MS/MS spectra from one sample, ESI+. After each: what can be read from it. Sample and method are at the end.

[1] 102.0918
59.050 [999] (C3H7O+)
61.029 [611]
74.097 [605] (C4H12N+)
53.003 [351]
60.045 [306] (C2H6NO+)
102.092 [238] (C5H12NO+ (precursor))
58.066 [201] (C3H8N+)
92.023 [102]
72.082 [91] (C4H10N+)
84.089 [83]
60.053 [82]
60.081 [68] (C3H10N+)
84.081 [48] (C5H10N+)
55.019 [43] (C3H3O+)
67.990 [37]
87.068 [25]
Best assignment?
Ion formula probably C5H12NO+. May be an in-source fragment. (p = 0.90). Eluted at 180 s.

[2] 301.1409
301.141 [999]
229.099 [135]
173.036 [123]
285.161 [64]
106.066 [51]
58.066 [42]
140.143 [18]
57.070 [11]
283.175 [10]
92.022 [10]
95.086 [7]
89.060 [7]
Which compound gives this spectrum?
Composition C16H22NaO4+; not identified further. May be an in-source fragment. Eluted at 178 s.

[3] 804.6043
59.050 [999] (C3H7O+)
89.060 [245] (C4H9O2+)
159.138 [204] (C9H19O2+)
804.600 [187] (C40H86NO14+ (precursor))
103.076 [161] (C5H11O2+)
115.112 [128] (C7H15O+)
101.097 [121] (C6H13O+)
57.071 [113] (C4H9+)
217.180 [110] (C12H25O3+)
173.153 [83]
133.086 [45] (C6H13O3+)
101.060 [45] (C5H9O2+)
73.029 [36]
117.091 [33]
147.102 [32]
184.073 [31]
87.045 [30]
87.081 [28]
440.855 [28]
768.868 [27]
104.107 [27]
369.014 [26]
364.266 [25]
86.097 [24]
139.068 [21]
137.042 [21]
107.117 [21]
69.071 [20]
83.086 [20]
Which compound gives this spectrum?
Ion formula probably C40H86NO14+. (p = 0.62). Eluted at 178 s.

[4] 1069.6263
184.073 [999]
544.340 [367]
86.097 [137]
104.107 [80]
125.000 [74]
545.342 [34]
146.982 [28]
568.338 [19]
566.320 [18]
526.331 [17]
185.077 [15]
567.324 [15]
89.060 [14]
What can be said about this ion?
Low-mass fragments fit 104.107 C5H14NO+, 86.097 C5H12N+. Eluted at 182 s.

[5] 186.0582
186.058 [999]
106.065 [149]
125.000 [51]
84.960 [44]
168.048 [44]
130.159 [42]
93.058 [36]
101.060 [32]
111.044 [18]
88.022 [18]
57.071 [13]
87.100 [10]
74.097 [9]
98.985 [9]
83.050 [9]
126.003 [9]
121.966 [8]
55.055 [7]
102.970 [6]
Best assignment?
Mass differences fit H2O to 168.048. Low-mass fragments fit 111.044 C6H7O2+, 106.065 C7H8N+, 101.060 C5H9O2+, 83.050 C5H7O+, 57.071 C4H9+. Eluted at 177 s.

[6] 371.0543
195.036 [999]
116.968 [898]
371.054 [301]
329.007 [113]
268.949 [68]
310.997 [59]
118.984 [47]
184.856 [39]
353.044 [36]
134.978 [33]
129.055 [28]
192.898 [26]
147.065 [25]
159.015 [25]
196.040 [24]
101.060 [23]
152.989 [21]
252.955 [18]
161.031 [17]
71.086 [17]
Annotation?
Likely metal adduct ion. (p = 0.78). Eluted at 178 s.

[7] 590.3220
104.107 [999] (C5H14NO+)
590.323 [731] (C30H50NNaO7P+ (precursor))
531.249 [622] (C27H41NaO7P+)
146.982 [522] (C2H5NaO4P+)
86.097 [386] (C5H12N+)
184.073 [142]
407.256 [102] (C18H41NaO6P+)
385.274 [83]
91.055 [74] (C7H7+)
67.055 [69] (C5H7+)
79.055 [67] (C6H7+)
532.251 [61]
93.070 [58] (C7H9+)
81.071 [49] (C6H9+)
105.070 [48] (C8H9+)
71.074 [37]
119.086 [34]
95.086 [31]
59.028 [27]
487.224 [26]
145.101 [25]
107.086 [25]
131.085 [24]
133.101 [23]
60.081 [22]
117.070 [22]
105.111 [20]
92.020 [12]
531.164 [12]
176.992 [11]
Annotation?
A weak lead: LPC 22:6, C30H50NO7P, [M+Na]+. (p = 0.70). Eluted at 178 s.

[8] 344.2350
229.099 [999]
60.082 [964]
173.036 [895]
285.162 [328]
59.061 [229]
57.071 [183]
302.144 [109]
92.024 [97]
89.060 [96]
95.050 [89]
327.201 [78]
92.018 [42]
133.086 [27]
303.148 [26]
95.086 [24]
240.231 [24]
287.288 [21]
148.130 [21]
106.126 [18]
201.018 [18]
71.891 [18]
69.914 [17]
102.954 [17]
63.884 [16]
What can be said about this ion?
Mass differences fit C3H9N to 285.162. Low-mass fragments fit 95.050 C6H7O+, 92.024 C4H2N3+, 89.060 C4H9O2+. Eluted at 178 s.

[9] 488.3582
89.060 [999]
471.332 [925]
133.086 [539]
121.065 [501] (C8H9O+)
488.359 [430] (C26H50NO7+ (precursor))
57.071 [419] (C4H9+ (*C(C)(C)C))
359.206 [418]
165.091 [304] (C10H13O2+)
277.216 [279]
233.190 [245]
147.080 [141] (C10H11O+)
177.112 [128]
472.335 [110]
209.117 [102] (C12H17O3+)
93.071 [67] (C7H9+)
119.086 [62] (C9H11+)
87.045 [51] (C4H7O2+)
321.242 [33]
149.096 [33]
360.209 [29]
135.081 [29]
91.055 [17]
315.181 [16]
277.245 [16]
119.049 [15]
163.111 [13]
134.090 [13]
122.068 [10]
Which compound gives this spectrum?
[M+NH4]+ of C26H46O7, probably CC(C)(C)CC(C)(C)c1ccc(OCCOCCOCCOCCOCCOCCO)cc1. Class: Benzene and substituted derivatives. (p = 0.78). Eluted at 179 s.
Chance of each structure for C26H46O7 [M+NH4]+: CC(C)(C)CC(C)(C)c1ccc(OCCOCCOCCOCCOCCOCCO)cc1: 0.78; none of these: 0.22

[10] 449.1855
117.010 [999]
243.018 [579]
83.050 [485] (C5H7O+)
449.187 [386] (C20H35O7P2+ (precursor))
147.020 [256] (C5H8O3P+)
165.031 [250] (C5H10O4P+)
97.005 [151] (CH6O3P+)
417.159 [108] (C19H31O6P2+)
149.023 [97] (C8H5O3+)
149.036 [96] (C5H10O3P+)
57.071 [93] (C4H9+)
159.020 [86] (C6H8O3P+)
85.029 [85] (C4H5O2+)
213.008 [57] (C5H11O5P2+)
67.055 [54] (C5H7+)
92.020 [49]
179.046 [46] (C6H12O4P+)
55.055 [41] (C4H7+)
147.117 [40] (C11H15+)
75.000 [40]
361.096 [36]
150.026 [34]
71.050 [30]
98.984 [29]
135.021 [28]
147.080 [28]
215.083 [26]
210.991 [24]
211.052 [23]
60.081 [13]
337.162 [12]
71.086 [12]
53.039 [12]
197.057 [12]
353.188 [11]
105.070 [11]
What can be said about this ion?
Ion formula probably C20H35O7P2+. (p = 0.58). Eluted at 182 s.

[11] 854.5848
89.060 [999] (C4H9O2+)
133.086 [419] (C6H13O3+)
854.583 [405] (C43H84NO15+ (precursor))
87.045 [281] (C4H7O2+)
71.086 [247] (C5H11+)
542.320 [193] (C24H48NO12+)
247.206 [182] (C17H27O+)
146.982 [172]
85.102 [153] (C6H13+)
291.232 [147] (C19H31O2+)
121.065 [130] (C8H9O+)
177.112 [108] (C8H17O4+)
837.550 [103]
147.080 [77] (C10H11O+)
86.097 [73]
131.070 [56]
175.097 [40]
73.065 [38]
337.272 [38]
91.055 [34]
149.095 [34]
483.245 [33]
165.091 [32]
93.070 [30]
163.111 [28]
92.023 [27]
135.082 [25]
614.156 [25]
392.396 [25]
838.562 [25]
221.138 [23]
104.107 [21]
309.187 [20]
81.071 [20]
543.325 [19]
700.731 [18]
What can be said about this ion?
Tentatively CCCCCCCCCc1ccc(OCCOCCOCCOCCOCCOCCOCCOCCOCCOCCOCCOCCOCCOCCO)cc1 or a related isomer (C43H80O15, [M+NH4]+). (p = 0.52). Eluted at 182 s.
Chance of each structure for C43H80O15 [M+NH4]+: CCCCCCCCCc1ccc(OCCOCCOCCOCCOCCOCCOCCOCCOCCOCCOCCOCCOCCOCCO)cc1: 0.33; CCC(C)CCC(CC)c1ccc(OCCOCCOCCOCCOCCOCCOCCOCCOCCOCCOCCOCCOCCOCCO)cc1: 0.06; CCCCCCC(C)(C)c1ccc(OCCOCCOCCOCCOCCOCCOCCOCCOCCOCCOCCOCCOCCOCCO)cc1: 0.04; none of these: 0.57

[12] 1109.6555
566.322 [999]
146.982 [975] (C2H5NaO4P+)
1109.654 [829] (C56H100N2NaO14P2+ (precursor))
507.248 [695]
86.097 [423] (C5H12N+)
104.107 [326] (C5H14NO+)
383.256 [224] (C20H35N2O5+)
567.324 [111]
361.274 [108] (C21H38NaO3+)
91.055 [77] (C7H7+)
95.086 [65] (C7H11+)
508.252 [64]
81.071 [59] (C6H9+)
93.070 [58] (C7H9+)
542.322 [57]
590.322 [57]
79.055 [56] (C6H7+)
531.248 [51]
119.086 [48] (C9H11+)
105.070 [41] (C8H9+)
129.055 [33]
133.101 [31]
89.060 [30]
107.086 [30]
121.102 [28]
483.248 [27]
198.089 [24]
203.180 [21]
117.070 [21]
384.260 [21]
184.074 [19]
131.086 [18]
558.355 [18]
109.101 [16]
337.274 [16]
157.101 [15]
Annotation?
Ion formula probably C56H100N2NaO14P2+. Class: Glycerophospholipids. (p = 0.88). Eluted at 181 s.

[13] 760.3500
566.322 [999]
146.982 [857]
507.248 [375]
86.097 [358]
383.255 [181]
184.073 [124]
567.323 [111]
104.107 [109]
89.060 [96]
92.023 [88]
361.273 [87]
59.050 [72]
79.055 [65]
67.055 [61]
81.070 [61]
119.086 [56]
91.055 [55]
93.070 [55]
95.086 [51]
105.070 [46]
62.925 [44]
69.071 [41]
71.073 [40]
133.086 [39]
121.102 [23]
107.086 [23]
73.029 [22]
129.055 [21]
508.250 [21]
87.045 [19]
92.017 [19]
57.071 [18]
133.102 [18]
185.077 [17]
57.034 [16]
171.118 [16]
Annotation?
Low-mass fragments fit 119.086 C9H11+, 104.107 C5H14NO+, 95.086 C7H11+, 93.070 C7H9+, 91.055 C7H7+, 89.060 C4H9O2+, 86.097 C5H12N+, 81.070 C6H9+, 79.055 C6H7+, 67.055 C5H7+. Eluted at 181 s.

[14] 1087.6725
184.073 [999] (C5H15NO4P+)
1087.670 [214] (C56H101N2O14P2+ (precursor))
86.097 [179] (C5H12N+)
544.339 [158]
104.107 [98] (C5H14NO+)
125.000 [96] (C2H6O4P+)
146.982 [40]
185.077 [15]
545.342 [15]
568.337 [15]
98.985 [15]
526.328 [12]
567.325 [11]
520.339 [11]
542.321 [10]
543.326 [10]
566.322 [10]
Which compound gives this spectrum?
Ion formula probably C56H101N2O14P2+. (p = 0.59). Eluted at 180 s.

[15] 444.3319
427.305 [999]
315.180 [861]
89.060 [735]
121.065 [696] (C8H9O+)
133.086 [443]
57.071 [398] (C4H9+)
165.091 [356] (C10H13O2+)
233.190 [198]
444.332 [195] (C24H46NO6+ (precursor))
277.216 [168]
209.117 [140] (C12H17O3+)
428.308 [110]
147.081 [94] (C10H11O+)
93.070 [83] (C7H9+)
177.113 [74]
316.185 [56]
87.045 [37]
135.080 [36]
227.127 [35]
91.055 [33]
149.096 [17]
119.049 [17]
177.127 [16]
118.078 [16]
163.112 [16]
166.095 [15]
122.068 [14]
119.086 [13]
271.155 [13]
103.055 [12]
77.039 [12]
95.049 [11]
Annotation?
Composition C24H46NO6+; not identified further. (p = 1.00). Eluted at 181 s.

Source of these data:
Sample origin: Homo sapiens
Acquired on: Q-Exactive MS
Study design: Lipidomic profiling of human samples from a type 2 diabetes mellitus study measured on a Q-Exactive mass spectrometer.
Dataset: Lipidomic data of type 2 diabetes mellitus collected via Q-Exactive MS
